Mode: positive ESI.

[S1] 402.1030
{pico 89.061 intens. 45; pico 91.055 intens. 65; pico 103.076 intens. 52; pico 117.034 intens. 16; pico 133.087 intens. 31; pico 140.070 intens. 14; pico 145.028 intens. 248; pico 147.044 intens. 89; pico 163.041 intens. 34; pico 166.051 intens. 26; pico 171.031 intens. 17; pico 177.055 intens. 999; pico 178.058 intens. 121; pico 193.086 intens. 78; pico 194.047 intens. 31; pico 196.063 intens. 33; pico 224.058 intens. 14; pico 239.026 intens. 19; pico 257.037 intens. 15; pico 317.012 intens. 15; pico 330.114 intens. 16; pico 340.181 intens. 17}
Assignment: Ion C16H20NO11+, likely [M+NH4]+ of C16H16O11; structure open. (p = 0.82). tR 135 s.
Fragment ions: m/z 193.086 C11H13O3+; m/z 177.055 C10H9O3+; m/z 147.044 C9H7O2+; m/z 145.028 C9H5O2+; m/z 103.076 C5H11O2+; m/z 91.055 C7H7+; m/z 89.061 C4H9O2+
Structure candidates for C16H16O11 [M+NH4]+, most likely first: 2-Feruloylhydroxycitric acid, COc1cc(C=CC(=O)OC(C(=O)O)C(O)(CC(=O)O)C(=O)O)ccc1O: 0.30; none of these: 0.70

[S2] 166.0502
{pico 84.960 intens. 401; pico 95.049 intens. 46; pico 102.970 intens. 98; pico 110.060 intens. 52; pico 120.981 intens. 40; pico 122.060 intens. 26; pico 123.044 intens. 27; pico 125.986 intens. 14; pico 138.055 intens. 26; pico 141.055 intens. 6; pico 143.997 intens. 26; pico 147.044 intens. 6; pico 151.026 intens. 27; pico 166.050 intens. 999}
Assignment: Reads as calcium adduct ion (CaC2H12N3O3+). (p = 0.59). tR 160 s.

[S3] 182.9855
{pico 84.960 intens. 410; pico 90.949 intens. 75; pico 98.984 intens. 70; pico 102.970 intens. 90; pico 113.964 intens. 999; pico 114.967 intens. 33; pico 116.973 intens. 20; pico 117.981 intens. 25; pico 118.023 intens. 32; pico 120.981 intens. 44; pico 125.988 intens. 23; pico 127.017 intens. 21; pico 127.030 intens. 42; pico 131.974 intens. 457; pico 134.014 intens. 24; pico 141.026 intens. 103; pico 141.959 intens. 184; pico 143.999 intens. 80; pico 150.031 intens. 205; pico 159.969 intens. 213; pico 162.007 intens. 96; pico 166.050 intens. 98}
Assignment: Reads as inorganic or metal-containing ion. (p = 0.80). tR 165 s.

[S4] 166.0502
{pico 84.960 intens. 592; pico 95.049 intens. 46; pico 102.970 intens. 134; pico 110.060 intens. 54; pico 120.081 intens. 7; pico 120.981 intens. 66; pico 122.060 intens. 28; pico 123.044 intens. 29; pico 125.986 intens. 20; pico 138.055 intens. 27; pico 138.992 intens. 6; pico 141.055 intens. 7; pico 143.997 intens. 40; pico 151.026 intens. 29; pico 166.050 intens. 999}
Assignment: Reads as calcium adduct ion (CaC2H12N3O3+). (p = 0.59). tR 166 s.

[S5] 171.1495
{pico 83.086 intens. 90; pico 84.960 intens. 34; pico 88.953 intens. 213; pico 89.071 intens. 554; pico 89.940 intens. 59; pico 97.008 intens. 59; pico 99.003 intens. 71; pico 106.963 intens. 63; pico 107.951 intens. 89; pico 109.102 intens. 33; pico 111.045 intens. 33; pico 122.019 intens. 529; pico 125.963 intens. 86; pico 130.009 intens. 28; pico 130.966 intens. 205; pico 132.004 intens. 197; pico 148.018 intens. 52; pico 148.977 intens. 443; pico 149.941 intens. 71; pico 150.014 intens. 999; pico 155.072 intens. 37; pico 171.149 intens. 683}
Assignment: Tentative composition C9H19N2O+. This ion alone may not settle the call. Much of the strong signal is not assigned to this ion. tR 138 s.

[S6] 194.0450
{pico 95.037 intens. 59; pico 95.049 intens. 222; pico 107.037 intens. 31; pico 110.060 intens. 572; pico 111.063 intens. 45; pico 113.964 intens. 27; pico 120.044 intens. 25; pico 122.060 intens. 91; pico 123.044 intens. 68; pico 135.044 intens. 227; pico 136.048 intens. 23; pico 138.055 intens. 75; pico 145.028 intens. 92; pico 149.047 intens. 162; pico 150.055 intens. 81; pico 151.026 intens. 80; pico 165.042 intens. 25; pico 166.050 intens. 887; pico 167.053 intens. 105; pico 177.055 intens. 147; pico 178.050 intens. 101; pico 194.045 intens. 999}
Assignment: Composition C9H8NO4+; not identified further. (p = 1.00). tR 133 s.
Fragment ions: m/z 194.045 C9H8NO4+ precursor; m/z 166.050 C8H8NO3+ (loss of CO); m/z 150.055 C8H8NO2+ (loss of CO2); m/z 149.047 C8H7NO2+•; m/z 138.055 C7H8NO2+ (loss of C2O2); m/z 135.044 C8H7O2+ (loss of CHNO2); m/z 123.044 C7H7O2+ (loss of C2HNO2); m/z 122.060 C7H8NO+ (loss of C2O3); m/z 110.060 C6H8NO+ (loss of C3O3); m/z 95.049 C6H7O+ (loss of C3HNO3)
Structure candidates, most likely first: DIMBOA, COc1ccc2c(c1)OC(O)C(=O)N2O as [M+H-H2O]+: 0.30; COc1ccc2c(c1)N(O)C(=O)C2=O as [M+H]+: 0.05; none of these: 0.65

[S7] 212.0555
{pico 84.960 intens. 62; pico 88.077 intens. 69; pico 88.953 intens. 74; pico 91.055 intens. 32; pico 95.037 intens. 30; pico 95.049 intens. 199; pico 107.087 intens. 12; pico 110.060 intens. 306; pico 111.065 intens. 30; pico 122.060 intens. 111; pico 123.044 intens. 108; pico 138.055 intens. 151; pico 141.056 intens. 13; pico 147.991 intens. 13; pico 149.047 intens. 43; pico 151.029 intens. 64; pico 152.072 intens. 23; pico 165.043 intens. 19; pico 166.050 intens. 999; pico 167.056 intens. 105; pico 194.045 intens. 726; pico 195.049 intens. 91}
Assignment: [M+H]+ of C9H9NO5, probably DIMBOA, COc1ccc2c(c1)OC(O)C(=O)N2O. Class: Benzoxazines. (p = 0.79). tR 146 s.
Fragment ions: m/z 194.045 C9H8NO4+ (loss of H2O); m/z 166.050 C8H8NO3+ (loss of CH2O2); m/z 138.055 C7H8NO2+ (loss of C2H2O3); m/z 123.044 C7H7O2+ (loss of C2H3NO3); m/z 122.060 C7H8NO+ (loss of C2H2O4); m/z 110.060 C6H8NO+; m/z 95.049 C6H7O+
Structure candidates for C9H9NO5 [M+H]+, most likely first: DIMBOA, COc1ccc2c(c1)OC(O)C(=O)N2O: 0.79; none of these: 0.21

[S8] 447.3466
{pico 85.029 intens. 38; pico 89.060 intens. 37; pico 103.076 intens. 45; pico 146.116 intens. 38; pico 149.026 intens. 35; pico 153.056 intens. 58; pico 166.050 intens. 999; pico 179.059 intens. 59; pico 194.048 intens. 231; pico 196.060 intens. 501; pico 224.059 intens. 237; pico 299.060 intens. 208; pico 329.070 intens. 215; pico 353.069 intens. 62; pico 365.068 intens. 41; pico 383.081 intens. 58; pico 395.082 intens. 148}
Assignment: Tentative composition C28H47O4+. A better scan would help confirm this. Much of the strong signal is not assigned to this ion. tR 141 s.

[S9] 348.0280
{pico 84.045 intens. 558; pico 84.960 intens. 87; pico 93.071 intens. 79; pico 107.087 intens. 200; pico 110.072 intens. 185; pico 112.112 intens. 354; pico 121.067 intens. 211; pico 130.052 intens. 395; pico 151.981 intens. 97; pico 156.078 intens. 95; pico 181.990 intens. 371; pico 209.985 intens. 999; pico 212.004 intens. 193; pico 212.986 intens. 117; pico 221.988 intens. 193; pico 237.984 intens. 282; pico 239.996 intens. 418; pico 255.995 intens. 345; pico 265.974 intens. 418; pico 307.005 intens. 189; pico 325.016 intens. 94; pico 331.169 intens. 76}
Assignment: By mass alone: 112.112 C7H14N+, 93.071 C7H9+, 84.045 C4H6NO+. Commonly read as 84.045 (glutamate or glutamine fragment), though other structures fit. tR 134 s.

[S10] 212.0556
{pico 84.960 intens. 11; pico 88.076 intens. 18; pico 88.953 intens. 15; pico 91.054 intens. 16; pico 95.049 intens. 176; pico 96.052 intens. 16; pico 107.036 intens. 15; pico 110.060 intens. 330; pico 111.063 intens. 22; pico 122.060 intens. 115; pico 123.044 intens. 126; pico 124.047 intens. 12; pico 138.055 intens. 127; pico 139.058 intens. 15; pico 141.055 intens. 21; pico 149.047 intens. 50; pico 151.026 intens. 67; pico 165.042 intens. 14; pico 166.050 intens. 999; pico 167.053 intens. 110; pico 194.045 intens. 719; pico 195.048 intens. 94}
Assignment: [M+H]+ of C9H9NO5, probably DIMBOA, COc1ccc2c(c1)OC(O)C(=O)N2O. Class: Benzoxazines. (p = 0.79). tR 133 s.
Fragment ions: m/z 194.045 C9H8NO4+ (loss of H2O); m/z 166.050 C8H8NO3+ (loss of CH2O2); m/z 138.055 C7H8NO2+ (loss of C2H2O3); m/z 123.044 C7H7O2+ (loss of C2H3NO3); m/z 122.060 C7H8NO+ (loss of C2H2O4); m/z 110.060 C6H8NO+; m/z 95.049 C6H7O+
Structure candidates for C9H9NO5 [M+H]+, most likely first: DIMBOA, COc1ccc2c(c1)OC(O)C(=O)N2O: 0.79; none of these: 0.21

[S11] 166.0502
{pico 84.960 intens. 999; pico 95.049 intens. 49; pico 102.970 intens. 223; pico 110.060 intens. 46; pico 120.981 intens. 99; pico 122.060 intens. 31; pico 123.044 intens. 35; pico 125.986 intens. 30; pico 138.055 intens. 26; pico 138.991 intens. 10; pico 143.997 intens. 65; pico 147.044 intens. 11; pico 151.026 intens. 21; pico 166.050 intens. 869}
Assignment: Tentative composition C8H8NO3+. May be an in-source fragment. Much of the strong signal is not assigned to this ion. tR 148 s.

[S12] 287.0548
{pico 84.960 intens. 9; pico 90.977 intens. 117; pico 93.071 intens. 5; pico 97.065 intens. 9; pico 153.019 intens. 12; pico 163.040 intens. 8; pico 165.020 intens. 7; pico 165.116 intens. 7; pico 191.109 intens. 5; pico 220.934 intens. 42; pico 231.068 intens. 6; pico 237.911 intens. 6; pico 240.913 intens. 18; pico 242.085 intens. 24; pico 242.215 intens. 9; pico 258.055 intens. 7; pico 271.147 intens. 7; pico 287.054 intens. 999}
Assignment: Reads as inorganic or metal-containing ion. (p = 0.80). tR 164 s.

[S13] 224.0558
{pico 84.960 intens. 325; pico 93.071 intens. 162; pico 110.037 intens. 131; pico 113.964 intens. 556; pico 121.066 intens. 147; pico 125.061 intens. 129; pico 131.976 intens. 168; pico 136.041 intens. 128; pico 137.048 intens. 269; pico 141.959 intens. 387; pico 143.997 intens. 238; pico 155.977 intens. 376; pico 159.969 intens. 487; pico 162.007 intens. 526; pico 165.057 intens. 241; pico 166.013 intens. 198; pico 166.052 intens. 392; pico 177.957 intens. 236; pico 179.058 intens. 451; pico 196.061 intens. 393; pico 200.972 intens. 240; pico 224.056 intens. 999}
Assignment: Tentative composition C10H10NO5+. Much of the strong signal is not assigned to this ion. tR 138 s.

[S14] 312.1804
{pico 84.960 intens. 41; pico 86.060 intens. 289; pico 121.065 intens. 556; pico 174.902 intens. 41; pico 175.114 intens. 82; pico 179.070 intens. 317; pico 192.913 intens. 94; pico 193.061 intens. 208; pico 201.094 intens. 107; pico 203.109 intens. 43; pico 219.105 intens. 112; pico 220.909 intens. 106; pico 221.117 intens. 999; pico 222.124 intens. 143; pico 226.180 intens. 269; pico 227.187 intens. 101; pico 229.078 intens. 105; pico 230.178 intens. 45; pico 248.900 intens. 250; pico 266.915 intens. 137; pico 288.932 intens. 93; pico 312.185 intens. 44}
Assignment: Tentative composition C16H26NO5+. (p = 0.58). tR 160 s.
Fragment ions: m/z 226.180 C13H24NO2+ (loss of C3H2O3); m/z 222.124 C13H18O3+•; m/z 221.117 C13H17O3+ (loss of C3H9NO2); m/z 179.070 C10H11O3+; m/z 121.065 C8H9O+

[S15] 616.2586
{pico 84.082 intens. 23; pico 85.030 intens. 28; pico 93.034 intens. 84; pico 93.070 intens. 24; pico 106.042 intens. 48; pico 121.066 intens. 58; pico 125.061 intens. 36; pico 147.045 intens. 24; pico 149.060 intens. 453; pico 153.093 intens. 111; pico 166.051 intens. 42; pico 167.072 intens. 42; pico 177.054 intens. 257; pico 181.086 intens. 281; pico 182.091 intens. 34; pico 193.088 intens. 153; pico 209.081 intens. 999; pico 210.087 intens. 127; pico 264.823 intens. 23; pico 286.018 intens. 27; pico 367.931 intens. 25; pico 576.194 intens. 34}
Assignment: [M+NH4]+ of C28H38O14; a weak lead is COc1cc(C(O)C(COC2OC(CO)C(O)C(O)C2O)Oc2c(OC)cc(C=CCO)cc2OC)cc(OC)c1O or something close to it. (p = 0.52). tR 145 s.
Fragment ions: m/z 209.081 C11H13O4+; m/z 193.088 C14H11N+•; m/z 181.086 C10H13O3+; m/z 177.054 C10H9O3+; m/z 149.060 C9H9O2+; m/z 121.066 C8H9O+; m/z 93.034 C6H5O+
Structure candidates for C28H38O14 [M+NH4]+, most likely first: COc1cc(C(O)C(COC2OC(CO)C(O)C(O)C2O)Oc2c(OC)cc(C=CCO)cc2OC)cc(OC)c1O: 0.07; COc1cc(C=CCO)cc(OC)c1OC(CO)C(O)c1cc(OC)c(OC2OC(CO)C(O)C(O)C2O)c(OC)c1: 0.04; COc1cc(C(O)C(COC2C(O)OC(CO)C(O)C2O)Oc2c(OC)cc(C=CCO)cc2OC)cc(OC)c1O: 0.03; none of these: 0.86

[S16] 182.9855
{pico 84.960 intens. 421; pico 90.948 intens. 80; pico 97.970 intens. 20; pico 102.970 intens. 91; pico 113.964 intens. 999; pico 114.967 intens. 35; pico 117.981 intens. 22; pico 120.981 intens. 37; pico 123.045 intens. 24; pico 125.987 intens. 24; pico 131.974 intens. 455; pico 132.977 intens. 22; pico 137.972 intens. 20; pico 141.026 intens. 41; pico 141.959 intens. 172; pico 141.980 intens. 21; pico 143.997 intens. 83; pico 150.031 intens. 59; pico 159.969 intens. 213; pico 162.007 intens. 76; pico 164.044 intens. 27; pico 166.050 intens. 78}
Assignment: Reads as inorganic or metal-containing ion. (p = 0.80). tR 139 s.

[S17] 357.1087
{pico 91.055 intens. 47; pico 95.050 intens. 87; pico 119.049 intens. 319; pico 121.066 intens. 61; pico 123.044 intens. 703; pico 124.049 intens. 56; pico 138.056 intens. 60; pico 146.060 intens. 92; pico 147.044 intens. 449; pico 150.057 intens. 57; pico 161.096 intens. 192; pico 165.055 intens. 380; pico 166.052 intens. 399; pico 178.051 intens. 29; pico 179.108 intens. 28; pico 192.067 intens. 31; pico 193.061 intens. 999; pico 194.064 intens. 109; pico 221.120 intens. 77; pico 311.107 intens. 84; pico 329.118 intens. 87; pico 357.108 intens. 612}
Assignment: Ion C18H17N2O6+, likely [M+H]+ of C18H16N2O6; structure open. Class: Carboxylic acids and derivatives. (p = 0.71). tR 139 s.
Fragment ions: m/z 357.108 C18H17N2O6+ precursor; m/z 193.061 C9H9N2O3+; m/z 166.052 C11H6N2+•; m/z 165.055 C9H9O3+; m/z 161.096 C11H13O+; m/z 147.044 C9H7O2+; m/z 146.060 C9H8NO+; m/z 123.044 C7H7O2+; m/z 119.049 C8H7O+; m/z 95.050 C6H7O+; m/z 91.055 C7H7+

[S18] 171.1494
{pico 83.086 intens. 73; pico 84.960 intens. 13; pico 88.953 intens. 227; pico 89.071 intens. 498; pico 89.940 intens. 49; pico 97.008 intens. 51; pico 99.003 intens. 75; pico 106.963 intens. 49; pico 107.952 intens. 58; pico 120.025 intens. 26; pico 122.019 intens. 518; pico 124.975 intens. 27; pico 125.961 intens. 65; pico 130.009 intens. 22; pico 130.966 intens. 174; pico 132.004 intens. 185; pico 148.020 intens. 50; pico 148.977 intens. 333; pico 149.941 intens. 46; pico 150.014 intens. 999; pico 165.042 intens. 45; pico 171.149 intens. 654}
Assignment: Tentative composition C9H19N2O+. This spectrum alone may not be enough to confirm it. Much of the strong signal is not assigned to this ion. tR 163 s.

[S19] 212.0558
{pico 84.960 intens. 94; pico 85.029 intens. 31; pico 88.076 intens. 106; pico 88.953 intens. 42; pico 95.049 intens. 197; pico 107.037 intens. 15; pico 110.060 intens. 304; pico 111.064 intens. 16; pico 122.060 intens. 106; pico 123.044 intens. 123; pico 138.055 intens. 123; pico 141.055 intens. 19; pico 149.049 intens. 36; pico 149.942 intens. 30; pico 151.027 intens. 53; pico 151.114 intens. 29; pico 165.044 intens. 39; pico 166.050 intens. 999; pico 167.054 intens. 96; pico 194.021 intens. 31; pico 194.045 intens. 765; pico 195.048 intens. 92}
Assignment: [M+H]+ of C9H9NO5, probably DIMBOA, COc1ccc2c(c1)OC(O)C(=O)N2O. Class: Benzoxazines. (p = 0.78). tR 140 s.
Fragment ions: m/z 194.045 C9H8NO4+ (loss of H2O); m/z 166.050 C8H8NO3+ (loss of CH2O2); m/z 138.055 C7H8NO2+ (loss of C2H2O3); m/z 123.044 C7H7O2+ (loss of C2H3NO3); m/z 122.060 C7H8NO+ (loss of C2H2O4); m/z 110.060 C6H8NO+; m/z 95.049 C6H7O+
Structure candidates for C9H9NO5 [M+H]+, most likely first: DIMBOA, COc1ccc2c(c1)OC(O)C(=O)N2O: 0.78; none of these: 0.22

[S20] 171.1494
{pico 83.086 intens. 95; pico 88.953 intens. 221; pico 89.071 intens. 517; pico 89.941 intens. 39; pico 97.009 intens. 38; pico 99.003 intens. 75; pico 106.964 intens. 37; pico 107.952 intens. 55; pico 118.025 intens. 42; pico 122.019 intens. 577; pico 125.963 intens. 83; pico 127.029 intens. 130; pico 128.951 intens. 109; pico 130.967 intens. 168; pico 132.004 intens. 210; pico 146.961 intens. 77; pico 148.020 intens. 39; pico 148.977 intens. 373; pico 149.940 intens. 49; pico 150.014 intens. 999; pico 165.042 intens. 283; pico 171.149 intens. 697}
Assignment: Tentative composition C9H19N2O+. This spectrum alone may not be enough to confirm it. Much of the strong signal is not assigned to this ion. tR 158 s.

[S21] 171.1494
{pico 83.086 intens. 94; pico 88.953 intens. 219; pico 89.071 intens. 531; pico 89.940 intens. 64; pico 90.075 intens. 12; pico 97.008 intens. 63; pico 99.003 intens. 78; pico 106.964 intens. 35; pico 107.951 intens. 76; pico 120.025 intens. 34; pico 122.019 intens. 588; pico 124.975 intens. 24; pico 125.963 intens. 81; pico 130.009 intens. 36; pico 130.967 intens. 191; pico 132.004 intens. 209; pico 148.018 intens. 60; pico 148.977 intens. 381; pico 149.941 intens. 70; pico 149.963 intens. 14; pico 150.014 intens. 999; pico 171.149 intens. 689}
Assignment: Tentative composition C9H19N2O+. This ion alone may not settle the call. Much of the strong signal is not assigned to this ion. tR 146 s.

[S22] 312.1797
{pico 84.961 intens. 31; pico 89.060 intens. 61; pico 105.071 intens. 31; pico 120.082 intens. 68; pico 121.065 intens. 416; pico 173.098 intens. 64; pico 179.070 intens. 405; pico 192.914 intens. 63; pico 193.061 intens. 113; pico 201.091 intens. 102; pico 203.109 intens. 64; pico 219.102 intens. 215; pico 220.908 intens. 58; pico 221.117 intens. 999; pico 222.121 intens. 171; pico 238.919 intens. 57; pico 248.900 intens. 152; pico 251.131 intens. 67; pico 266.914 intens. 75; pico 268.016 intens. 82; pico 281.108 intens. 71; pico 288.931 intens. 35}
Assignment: Losses from the precursor: C3H9NO2 to 221.117. By mass alone: 89.060 C4H9O2+. Formula candidates: C16H26NO5+ 0.22. tR 147 s.

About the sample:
Organism: Zea mays
Mass spectrometer: Q-Exactive
Preparation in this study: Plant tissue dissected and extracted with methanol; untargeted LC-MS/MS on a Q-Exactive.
This injection: material: corn plant tissue; extract: methanol; treatment: untreated control
Data set: Corn-Bacillus Interaction V
